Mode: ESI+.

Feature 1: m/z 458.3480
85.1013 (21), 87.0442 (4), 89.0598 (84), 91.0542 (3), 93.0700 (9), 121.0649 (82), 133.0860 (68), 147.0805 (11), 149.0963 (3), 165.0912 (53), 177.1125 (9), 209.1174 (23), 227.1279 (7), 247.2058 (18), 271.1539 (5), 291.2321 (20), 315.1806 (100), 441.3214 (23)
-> [M+NH4]+ of C25H44O6; a weak lead is CCCCCCCCCc1ccc(OCCOCCOCCOCCOCCO)cc1 or something close to it. Likely class: Benzene and substituted derivatives. Estimated probability 0.51. tR 635 s.
Fragment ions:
- 441.3214: C25H45O6+ (NH3 lost)
- 315.1806: C16H27O6+
- 271.1539: C14H23O5+
- 247.2058: C17H27O+
- 227.1279: C12H19O4+
- 209.1174: C12H17O3+
- 165.0912: C10H13O2+
- 147.0805: C10H11O+
- 121.0649: C8H9O+
- 93.0700: C7H9+
- 87.0442: C4H7O2+
- 85.1013: C6H13+
Candidates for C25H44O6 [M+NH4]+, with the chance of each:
- CCCCCCC(C)(C)c1ccc(OCCOCCOCCOCCOCCO)cc1, p=0.28
- CCCCCCCCCc1ccc(OCCOCCOCCOCCOCCO)cc1, p=0.14
- other, p=0.58

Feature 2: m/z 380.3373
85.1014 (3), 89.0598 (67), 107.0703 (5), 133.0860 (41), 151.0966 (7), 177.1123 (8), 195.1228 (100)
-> [M+NH4]+ of C20H42O5; a weak lead is 3,6,9,12-Tetraoxatetracosan-1-ol, CCCCCCCCCCCCOCCOCCOCCOCCO or something close to it. Likely class: Organooxygen compounds. Estimated probability 0.69. tR 632 s.
Fragment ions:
- 195.1228: C8H19O5+
- 151.0966: C6H15O4+
- 107.0703: C4H11O3+
Candidates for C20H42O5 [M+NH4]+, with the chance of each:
- 3,6,9,12-Tetraoxatetracosan-1-ol, CCCCCCCCCCCCOCCOCCOCCOCCO, p=0.69
- 2-[2-[2-(2-dodecan-2-yloxyethoxy)ethoxy]ethoxy]ethanol, CCCCCCCCCCC(C)OCCOCCOCCOCCO, p=0.09
- 2-[2-[2-(2-dodecan-3-yloxyethoxy)ethoxy]ethoxy]ethanol, CCCCCCCCCC(CC)OCCOCCOCCOCCO, p=0.06
- other, p=0.16

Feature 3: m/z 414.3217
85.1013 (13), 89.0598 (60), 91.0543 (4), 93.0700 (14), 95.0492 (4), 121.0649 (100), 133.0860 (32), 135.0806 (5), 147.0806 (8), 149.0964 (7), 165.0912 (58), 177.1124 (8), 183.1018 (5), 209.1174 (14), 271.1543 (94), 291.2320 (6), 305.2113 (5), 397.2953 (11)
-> Likely formula C23H40O5 ([M+NH4]+, ion C23H44NO5+). Estimated probability 1.00. tR 640 s.
Fragment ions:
- 397.2953: C23H41O5+ (NH3 lost)
- 271.1543: C14H23O5+
- 209.1174: C12H17O3+
- 183.1018: C10H15O3+
- 165.0912: C10H13O2+
- 149.0964: C10H13O+
- 147.0806: C10H11O+
- 135.0806: C9H11O+
- 121.0649: C8H9O+
- 93.0700: C7H9+
- 85.1013: C6H13+
Candidates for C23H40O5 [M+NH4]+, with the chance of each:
- CCCCCCC(C)(C)c1ccc(OCCOCCOCCOCCO)cc1, p=0.30
- other, p=0.70

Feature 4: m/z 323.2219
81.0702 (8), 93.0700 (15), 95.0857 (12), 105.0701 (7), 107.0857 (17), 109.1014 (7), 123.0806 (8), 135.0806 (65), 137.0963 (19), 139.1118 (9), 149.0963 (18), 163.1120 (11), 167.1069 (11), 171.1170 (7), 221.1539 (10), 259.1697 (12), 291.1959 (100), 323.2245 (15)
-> Likely formula C19H30O4 ([M+H]+, ion C19H31O4+). Estimated probability 0.79. tR 638 s.
Fragment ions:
- 323.2245: C19H31O4+ precursor
- 291.1959: C18H27O3+ (CH4O lost)
- 259.1697: C17H23O2+ (C2H8O2 lost)
- 221.1539: C14H21O2+
- 171.1170: C13H15+
- 167.1069: C10H15O2+
- 163.1120: C11H15O+
- 149.0963: C10H13O+
- 139.1118: C9H15O+
- 137.0963: C9H13O+
- 135.0806: C9H11O+
- 123.0806: C8H11O+
- 109.1014: C8H13+
- 107.0857: C8H11+
- 105.0701: C8H9+
- 95.0857: C7H11+
- 93.0700: C7H9+
- 81.0702: C6H9+

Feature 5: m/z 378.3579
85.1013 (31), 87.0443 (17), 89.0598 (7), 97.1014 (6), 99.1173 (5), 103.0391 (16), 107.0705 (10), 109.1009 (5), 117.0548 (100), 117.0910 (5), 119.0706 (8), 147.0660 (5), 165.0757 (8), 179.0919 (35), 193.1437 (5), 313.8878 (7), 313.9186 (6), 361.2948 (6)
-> [M+NH4]+ of C21H44O4; a weak lead is 2-[2-(2-pentadecoxyethoxy)ethoxy]ethanol, CCCCCCCCCCCCCCCOCCOCCOCCO or something close to it. This scan alone may not settle the call. Estimated probability 0.50. tR 663 s.
Fragment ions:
- 193.1437: C9H21O4+
- 119.0706: C5H11O3+
- 117.0910: C6H13O2+
- 117.0548: C5H9O3+
- 109.1009: C8H13+
- 107.0705: C4H11O3+
- 103.0391: C4H7O3+
- 99.1173: C7H15+
- 97.1014: C7H13+
- 87.0443: C4H7O2+
- 85.1013: C6H13+
Candidates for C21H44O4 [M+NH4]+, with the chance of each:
- 2-[2-(2-pentadecoxyethoxy)ethoxy]ethanol, CCCCCCCCCCCCCCCOCCOCCOCCO, p=0.23
- other, p=0.77

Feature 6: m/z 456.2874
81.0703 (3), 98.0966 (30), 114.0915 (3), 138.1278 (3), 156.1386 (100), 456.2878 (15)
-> Small ions: 156.1386 C9H18NO+, 98.0966 C6H12N+. Ranked ion formulas (unconfirmed): C24H43NO5P+, score 0.46. tR 663 s.

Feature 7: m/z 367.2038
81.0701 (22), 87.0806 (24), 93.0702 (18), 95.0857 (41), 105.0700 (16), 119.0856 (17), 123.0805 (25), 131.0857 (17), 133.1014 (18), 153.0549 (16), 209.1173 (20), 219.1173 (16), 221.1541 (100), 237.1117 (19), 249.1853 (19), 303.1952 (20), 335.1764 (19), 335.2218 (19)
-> Best ion formula, uncertain: C22H32KO2+. Another ion of the same compound would help confirm this. Estimated probability 0.66. tR 639 s.
Fragment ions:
- 249.1853: C16H25O2+
- 221.1541: C14H21O2+
- 133.1014: C10H13+
- 131.0857: C10H11+
- 123.0805: C8H11O+
- 119.0856: C9H11+
- 105.0700: C8H9+
- 95.0857: C7H11+
- 93.0702: C7H9+
- 87.0806: C5H11O+
- 81.0701: C6H9+

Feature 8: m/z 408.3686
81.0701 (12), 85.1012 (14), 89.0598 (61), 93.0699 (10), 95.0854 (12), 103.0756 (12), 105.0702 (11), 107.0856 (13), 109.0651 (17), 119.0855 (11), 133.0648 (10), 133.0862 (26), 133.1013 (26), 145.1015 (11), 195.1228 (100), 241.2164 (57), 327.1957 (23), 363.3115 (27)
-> Best ion formula, uncertain: C22H50NO5+. Estimated probability 0.51. tR 644 s.
Fragment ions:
- 363.3115: C20H43O5+ (C2H7N lost)
- 195.1228: C8H19O5+
- 145.1015: C11H13+
- 133.1013: C10H13+
- 119.0855: C9H11+
- 109.0651: C7H9O+
- 107.0856: C8H11+
- 105.0702: C8H9+
- 103.0756: C5H11O2+
- 95.0854: C7H11+
- 93.0699: C7H9+
- 85.1012: C6H13+
- 81.0701: C6H9+

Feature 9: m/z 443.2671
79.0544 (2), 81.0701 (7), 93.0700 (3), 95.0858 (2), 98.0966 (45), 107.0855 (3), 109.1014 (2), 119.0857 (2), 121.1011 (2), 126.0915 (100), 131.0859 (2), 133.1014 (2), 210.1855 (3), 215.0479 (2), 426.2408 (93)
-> Losses from the precursor: NH3 to 426.2408. Small ions: 126.0915 C7H12NO+, 98.0966 C6H12N+, 81.0701 C6H9+. Ranked ion formulas (unconfirmed): C27H36N2NaO2+, score 0.45. tR 639 s.

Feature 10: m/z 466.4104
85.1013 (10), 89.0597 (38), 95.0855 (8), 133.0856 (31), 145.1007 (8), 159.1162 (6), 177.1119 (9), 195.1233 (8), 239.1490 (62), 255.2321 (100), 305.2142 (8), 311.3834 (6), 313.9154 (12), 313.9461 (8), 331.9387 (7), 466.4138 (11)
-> Likely formula C25H52O6 ([M+NH4]+, ion C25H56NO6+). Estimated probability 0.74. tR 657 s.
Fragment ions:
- 466.4138: C25H56NO6+ precursor
- 255.2321: C16H31O2+
- 239.1490: C10H23O6+
- 195.1233: C8H19O5+
- 159.1162: C12H15+
- 145.1007: C11H13+
- 95.0855: C7H11+
- 85.1013: C6H13+
Candidates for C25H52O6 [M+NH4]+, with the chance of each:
- CCCCCCCCCCCCCCCOCCOCCOCCOCCOCCO, p=0.46
- other, p=0.54

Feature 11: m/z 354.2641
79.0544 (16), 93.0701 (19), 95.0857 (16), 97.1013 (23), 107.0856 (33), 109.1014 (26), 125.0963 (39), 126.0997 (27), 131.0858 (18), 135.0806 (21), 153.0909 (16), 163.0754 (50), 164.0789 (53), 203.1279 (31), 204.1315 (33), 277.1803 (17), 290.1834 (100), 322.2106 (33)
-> Best ion formula, uncertain: C20H36NO4+. Estimated probability 0.70. tR 635 s.
Fragment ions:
- 277.1803: C17H25O3+ (C3H11NO lost)
- 203.1279: C10H19O4+
- 163.0754: C10H11O2+
- 153.0909: C9H13O2+
- 135.0806: C9H11O+
- 131.0858: C10H11+
- 125.0963: C8H13O+
- 109.1014: C8H13+
- 107.0856: C8H11+
- 97.1013: C7H13+
- 95.0857: C7H11+
- 93.0701: C7H9+
- 79.0544: C6H7+

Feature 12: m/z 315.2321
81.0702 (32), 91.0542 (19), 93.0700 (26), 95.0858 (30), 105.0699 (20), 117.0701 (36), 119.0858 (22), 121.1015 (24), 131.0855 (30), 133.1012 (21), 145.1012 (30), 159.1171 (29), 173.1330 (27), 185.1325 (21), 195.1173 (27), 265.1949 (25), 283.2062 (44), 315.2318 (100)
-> Tentatively the lipid FA 20:5;O methyl ester (C21H32O3, [M+H-H2O]+). Estimated probability 0.84. tR 650 s.
Fragment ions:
- 315.2318: C21H31O2+ precursor
- 283.2062: C20H27O+ (CH4O lost)
- 265.1949: C20H25+ (CH6O2 lost)
- 185.1325: C14H17+
- 173.1330: C13H17+
- 159.1171: C12H15+
- 145.1012: C11H13+
- 133.1012: C10H13+
- 131.0855: C10H11+
- 121.1015: C9H13+
- 119.0858: C9H11+
- 117.0701: C9H9+
- 105.0699: C8H9+
- 95.0858: C7H11+
- 93.0700: C7H9+
- 91.0542: C7H7+
- 81.0702: C6H9+

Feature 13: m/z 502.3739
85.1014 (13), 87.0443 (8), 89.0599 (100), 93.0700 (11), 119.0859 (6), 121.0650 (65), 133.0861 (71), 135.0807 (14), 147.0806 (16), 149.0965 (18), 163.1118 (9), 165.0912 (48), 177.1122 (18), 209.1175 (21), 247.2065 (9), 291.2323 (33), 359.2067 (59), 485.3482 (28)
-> [M+NH4]+ of C27H48O7; a weak lead is CCCCCCCCCc1ccc(OCCOCCOCCOCCOCCOCCO)cc1 or something close to it. Likely class: Benzene and substituted derivatives. Estimated probability 0.51. tR 637 s.
Fragment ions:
- 485.3482: C27H49O7+ (NH3 lost)
- 359.2067: C18H31O7+
- 247.2065: C17H27O+
- 209.1175: C12H17O3+
- 165.0912: C10H13O2+
- 163.1118: C11H15O+
- 149.0965: C10H13O+
- 147.0806: C10H11O+
- 135.0807: C9H11O+
- 121.0650: C8H9O+
- 119.0859: C9H11+
- 93.0700: C7H9+
- 87.0443: C4H7O2+
- 85.1014: C6H13+
Candidates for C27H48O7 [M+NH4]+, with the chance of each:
- CCCCCCC(C)(C)c1ccc(OCCOCCOCCOCCOCCOCCO)cc1, p=0.21
- CCCCCCCCCc1ccc(OCCOCCOCCOCCOCCOCCO)cc1, p=0.14
- other, p=0.65

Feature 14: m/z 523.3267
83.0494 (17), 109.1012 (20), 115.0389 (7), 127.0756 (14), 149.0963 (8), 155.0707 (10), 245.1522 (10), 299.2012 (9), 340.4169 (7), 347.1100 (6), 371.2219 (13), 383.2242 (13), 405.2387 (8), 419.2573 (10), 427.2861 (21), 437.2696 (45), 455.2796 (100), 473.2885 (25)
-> Best ion formula, uncertain: C29H47O8+. Estimated probability 0.80. tR 660 s.
Fragment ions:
- 455.2796: C28H39O5+ (CH8O3 lost)
- 437.2696: C28H37O4+ (CH10O4 lost)
- 419.2573: C28H35O3+
- 299.2012: C20H27O2+
- 155.0707: C8H11O3+
- 149.0963: C10H13O+
- 127.0756: C7H11O2+
- 115.0389: C5H7O3+
- 109.1012: C8H13+
- 83.0494: C5H7O+

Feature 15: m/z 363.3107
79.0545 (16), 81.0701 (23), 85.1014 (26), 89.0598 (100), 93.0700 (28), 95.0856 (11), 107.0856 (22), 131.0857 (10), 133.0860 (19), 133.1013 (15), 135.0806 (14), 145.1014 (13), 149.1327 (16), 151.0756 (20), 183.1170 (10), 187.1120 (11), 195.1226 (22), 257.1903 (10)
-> Ranked ion formulas (unconfirmed): C20H43O5+, score 0.78. Top candidate: [M+H]+ of C20H42O5. If C20H43O5+: fragments: 195.1226 C8H19O5+, 149.1327 C11H17+, 145.1014 C11H13+, 135.0806 C9H11O+, 133.1013 C10H13+, 131.0857 C10H11+, 107.0856 C8H11+, 95.0856 C7H11+, 93.0700 C7H9+, 85.1014 C6H13+, 81.0701 C6H9+, 79.0545 C6H7+. tR 643 s.

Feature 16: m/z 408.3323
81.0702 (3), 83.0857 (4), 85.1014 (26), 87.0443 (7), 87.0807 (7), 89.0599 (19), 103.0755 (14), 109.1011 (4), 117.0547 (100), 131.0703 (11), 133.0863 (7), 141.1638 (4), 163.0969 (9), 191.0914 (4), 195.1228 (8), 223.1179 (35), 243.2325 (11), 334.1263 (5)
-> [M+NH4]+ of C21H42O6; a weak lead is methyl 2-[2-[2-(2-dodecoxyethoxy)ethoxy]ethoxy]acetate, CCCCCCCCCCCCOCCOCCOCCOCC(=O)OC or something close to it. Likely class: Carboxylic acids and derivatives. Estimated probability 0.70. tR 661 s.
Fragment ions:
- 243.2325: C15H31O2+
- 223.1179: C9H19O6+
- 195.1228: C8H19O5+
- 163.0969: C7H15O4+
- 131.0703: C6H11O3+
- 117.0547: C5H9O3+
- 103.0755: C5H11O2+
- 87.0807: C5H11O+
- 87.0443: C4H7O2+
- 85.1014: C6H13+
Candidates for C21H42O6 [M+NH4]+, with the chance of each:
- methyl 2-[2-[2-(2-dodecoxyethoxy)ethoxy]ethoxy]acetate, CCCCCCCCCCCCOCCOCCOCCOCC(=O)OC, p=0.70
- other, p=0.30

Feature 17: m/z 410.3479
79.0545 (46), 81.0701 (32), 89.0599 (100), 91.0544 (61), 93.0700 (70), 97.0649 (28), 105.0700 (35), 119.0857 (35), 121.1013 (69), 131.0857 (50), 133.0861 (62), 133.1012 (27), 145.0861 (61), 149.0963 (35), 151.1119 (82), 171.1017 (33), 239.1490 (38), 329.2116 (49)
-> Likely formula C21H44O6 ([M+NH4]+, ion C21H48NO6+). Likely class: Organooxygen compounds. This scan alone may not settle the call. Estimated probability 0.93. tR 632 s.
Fragment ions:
- 239.1490: C10H23O6+
- 171.1017: C9H15O3+
- 151.1119: C10H15O+
- 149.0963: C10H13O+
- 145.0861: C7H13O3+
- 133.1012: C10H13+
- 131.0857: C10H11+
- 121.1013: C9H13+
- 119.0857: C9H11+
- 105.0700: C8H9+
- 97.0649: C6H9O+
- 93.0700: C7H9+
- 91.0544: C7H7+
- 81.0701: C6H9+
- 79.0545: C6H7+
Candidates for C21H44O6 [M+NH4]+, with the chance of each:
- 2-[2-[2-[2-(2-undecoxyethoxy)ethoxy]ethoxy]ethoxy]ethanol, CCCCCCCCCCCOCCOCCOCCOCCOCCO, p=0.16
- other, p=0.84

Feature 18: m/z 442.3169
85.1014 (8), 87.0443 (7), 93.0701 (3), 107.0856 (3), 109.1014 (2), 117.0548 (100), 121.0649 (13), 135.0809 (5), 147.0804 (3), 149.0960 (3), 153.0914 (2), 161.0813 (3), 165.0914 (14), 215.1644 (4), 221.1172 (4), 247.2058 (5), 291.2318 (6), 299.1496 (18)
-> [M+NH4]+ of C24H40O6; a weak lead is CCCCCCCCCc1ccc(OCCOCCOCCOCC(=O)OC)cc1 or something close to it. Likely class: Phenol ethers. Estimated probability 0.52. tR 651 s.
Fragment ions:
- 299.1496: C15H23O6+
- 291.2318: C19H31O2+
- 247.2058: C17H27O+
- 221.1172: C13H17O3+
- 165.0914: C10H13O2+
- 135.0809: C9H11O+
- 121.0649: C8H9O+
- 117.0548: C5H9O3+
- 87.0443: C4H7O2+
- 85.1014: C6H13+
Candidates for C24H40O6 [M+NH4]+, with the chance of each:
- CCCCCCCCCc1ccc(OCCOCCOCCOCC(=O)OC)cc1, p=0.43
- CCCCCCC(C)(C)c1ccc(OCCOCCOCCOCC(=O)OC)cc1 (in silico), p=0.04
- other, p=0.53

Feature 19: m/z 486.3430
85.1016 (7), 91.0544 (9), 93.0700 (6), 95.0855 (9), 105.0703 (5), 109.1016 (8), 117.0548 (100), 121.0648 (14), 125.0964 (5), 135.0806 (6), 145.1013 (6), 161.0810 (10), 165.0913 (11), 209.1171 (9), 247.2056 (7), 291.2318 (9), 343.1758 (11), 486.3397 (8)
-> [M+NH4]+ of C26H44O7; a weak lead is CCCCCCCCCc1ccc(OCCOCCOCCOCCOCC(=O)OC)cc1 or something close to it. Estimated probability 0.51. tR 652 s.
Fragment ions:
- 486.3397: C26H48NO7+ precursor
- 343.1758: C17H27O7+
- 291.2318: C19H31O2+
- 247.2056: C17H27O+
- 209.1171: C12H17O3+
- 165.0913: C10H13O2+
- 161.0810: C7H13O4+
- 145.1013: C11H13+
- 135.0806: C9H11O+
- 125.0964: C8H13O+
- 121.0648: C8H9O+
- 117.0548: C5H9O3+
- 109.1016: C8H13+
- 105.0703: C8H9+
- 95.0855: C7H11+
- 93.0700: C7H9+
- 91.0544: C7H7+
- 85.1016: C6H13+

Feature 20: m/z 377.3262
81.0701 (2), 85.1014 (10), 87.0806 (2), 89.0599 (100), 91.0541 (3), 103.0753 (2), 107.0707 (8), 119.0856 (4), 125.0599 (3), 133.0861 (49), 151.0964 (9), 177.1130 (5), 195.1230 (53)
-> [M+H]+ of C21H44O5; a weak lead is 2-[2-[2-(2-tridecoxyethoxy)ethoxy]ethoxy]ethanol, CCCCCCCCCCCCCOCCOCCOCCOCCO or something close to it. Likely class: Organooxygen compounds. Estimated probability 0.61. tR 656 s.
Fragment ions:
- 195.1230: C8H19O5+
- 151.0964: C6H15O4+
- 119.0856: C9H11+
- 107.0707: C4H11O3+
- 85.1014: C6H13+
Candidates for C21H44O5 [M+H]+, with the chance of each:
- 2-[2-[2-(2-tridecoxyethoxy)ethoxy]ethoxy]ethanol, CCCCCCCCCCCCCOCCOCCOCCOCCO, p=0.61
- other, p=0.39

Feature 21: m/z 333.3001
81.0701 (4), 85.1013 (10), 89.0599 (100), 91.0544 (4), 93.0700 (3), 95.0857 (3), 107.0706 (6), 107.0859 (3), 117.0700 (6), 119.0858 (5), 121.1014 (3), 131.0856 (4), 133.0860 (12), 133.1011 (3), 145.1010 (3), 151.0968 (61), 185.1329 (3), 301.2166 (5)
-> [M+H]+ of C19H40O4; a weak lead is 2-[2-(2-tridecoxyethoxy)ethoxy]ethanol, CCCCCCCCCCCCCOCCOCCOCCO or something close to it. Likely class: Organooxygen compounds. Estimated probability 0.50. tR 657 s.
Fragment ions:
- 151.0968: C6H15O4+
- 119.0858: C9H11+
- 107.0706: C4H11O3+
- 85.1013: C6H13+
- 81.0701: C6H9+
Candidates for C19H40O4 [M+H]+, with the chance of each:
- 2-[2-(2-tridecoxyethoxy)ethoxy]ethanol, CCCCCCCCCCCCCOCCOCCOCCO, p=0.50
- other, p=0.50

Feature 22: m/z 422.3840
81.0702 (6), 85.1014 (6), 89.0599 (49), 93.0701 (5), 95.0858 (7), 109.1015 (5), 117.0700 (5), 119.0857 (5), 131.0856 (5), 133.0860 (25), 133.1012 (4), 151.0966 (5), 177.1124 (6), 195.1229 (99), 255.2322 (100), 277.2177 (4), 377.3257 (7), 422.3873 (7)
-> Best ion formula, uncertain: C23H52NO5+. Estimated probability 0.86. tR 657 s.
Fragment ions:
- 422.3873: C23H52NO5+ precursor
- 377.3257: C21H45O5+ (C2H7N lost)
- 195.1229: C8H19O5+
- 151.0966: C6H15O4+
- 133.1012: C10H13+
- 131.0856: C10H11+
- 119.0857: C9H11+
- 117.0700: C9H9+
- 109.1015: C8H13+
- 95.0858: C7H11+
- 93.0701: C7H9+
- 85.1014: C6H13+
- 81.0702: C6H9+

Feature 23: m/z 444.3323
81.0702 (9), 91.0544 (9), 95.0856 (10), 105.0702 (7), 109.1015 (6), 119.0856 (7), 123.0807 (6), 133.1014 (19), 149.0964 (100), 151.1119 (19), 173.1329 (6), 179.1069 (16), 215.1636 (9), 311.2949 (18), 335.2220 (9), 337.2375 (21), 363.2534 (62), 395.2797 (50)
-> Likely formula C24H42O6 ([M+NH4]+, ion C24H46NO6+). Estimated probability 0.85. tR 651 s.
Fragment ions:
- 395.2797: C23H39O5+ (CH7NO lost)
- 363.2534: C22H35O4+ (C2H11NO2 lost)
- 311.2949: C20H39O2+
- 215.1636: C12H23O3+
- 179.1069: C11H15O2+
- 173.1329: C13H17+
- 151.1119: C10H15O+
- 149.0964: C10H13O+
- 133.1014: C10H13+
- 123.0807: C8H11O+
- 119.0856: C9H11+
- 109.1015: C8H13+
- 105.0702: C8H9+
- 95.0856: C7H11+
- 91.0544: C7H7+
- 81.0702: C6H9+

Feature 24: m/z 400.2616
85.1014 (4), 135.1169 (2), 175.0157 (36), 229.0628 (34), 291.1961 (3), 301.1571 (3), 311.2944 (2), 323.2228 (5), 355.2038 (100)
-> Losses from the precursor: C2H7N to 355.2038. Ranked ion formulas (unconfirmed): C21H39NO4P+, score 0.87. If C21H39NO4P+: fragment formulas: 355.2038 C19H32O4P+, 229.0628 C10H14O4P+, 175.0157 C6H8O4P+, 85.1014 C6H13+. tR 639 s.

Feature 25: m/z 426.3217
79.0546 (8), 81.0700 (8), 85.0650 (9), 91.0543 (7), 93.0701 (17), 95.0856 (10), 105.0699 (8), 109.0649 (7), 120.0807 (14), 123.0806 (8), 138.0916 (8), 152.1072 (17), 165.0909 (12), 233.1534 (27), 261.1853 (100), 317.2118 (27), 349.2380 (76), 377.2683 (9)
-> Best ion formula, uncertain: C24H44NO5+. Estimated probability 0.75. tR 653 s.
Fragment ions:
- 377.2683: C23H37O4+ (CH7NO lost)
- 349.2380: C21H33O4+ (C3H11NO lost)
- 233.1534: C15H21O2+
- 165.0909: C10H13O2+
- 152.1072: C9H14NO+
- 123.0806: C8H11O+
- 109.0649: C7H9O+
- 105.0699: C8H9+
- 95.0856: C7H11+
- 93.0701: C7H9+
- 91.0543: C7H7+
- 85.0650: C5H9O+
- 81.0700: C6H9+
- 79.0546: C6H7+

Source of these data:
Source given for the study: Ocean Environmental Samples
Acquired on: Q Exactive
Sample metadata: method: Q Exactive
Dataset: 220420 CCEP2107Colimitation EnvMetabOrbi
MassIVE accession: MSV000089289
